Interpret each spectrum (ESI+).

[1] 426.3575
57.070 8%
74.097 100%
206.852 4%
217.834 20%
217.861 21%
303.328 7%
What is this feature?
Tentative composition C25H48NO4+. A better scan would help confirm this. Retention time: 354 s.
Peaks:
- 57.070: C4H9+
- 74.097: C4H12N+

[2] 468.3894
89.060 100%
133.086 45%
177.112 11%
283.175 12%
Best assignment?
Ion C24H54NO7+, likely [M+NH4]+ of C24H50O7; structure open. Likely class: Organooxygen compounds. Retention time: 354 s.
Ranked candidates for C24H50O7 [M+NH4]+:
- Hexaethylene glycol monododecyl ether, CCCCCCCCCCCCOCCOCCOCCOCCOCCOCCO (15%)
- CCCCCCCCCCC(C)OCCOCCOCCOCCOCCOCCO (in silico) (5%)
- CCCCCCCC(CCCC)OCCOCCOCCOCCOCCOCCO (4%)
- not listed (76%)
Peaks:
- 283.175: C12H27O7+ (loss of C12H27N)

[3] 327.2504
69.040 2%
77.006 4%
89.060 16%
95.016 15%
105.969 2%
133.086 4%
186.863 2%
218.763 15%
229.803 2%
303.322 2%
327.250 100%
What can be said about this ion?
Composition C17H36NaO4+; not identified further. This ion alone may not settle the call. Retention time: 355 s.

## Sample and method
Organism or sample type: Escherichia coli
Acquired on: Q Exactive HF
Study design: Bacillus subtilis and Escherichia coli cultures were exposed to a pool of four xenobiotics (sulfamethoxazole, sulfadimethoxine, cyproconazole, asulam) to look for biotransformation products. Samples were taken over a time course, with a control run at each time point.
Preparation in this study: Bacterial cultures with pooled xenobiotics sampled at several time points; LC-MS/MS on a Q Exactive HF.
Time: time point 2
Method: Q Exactive HF
Study: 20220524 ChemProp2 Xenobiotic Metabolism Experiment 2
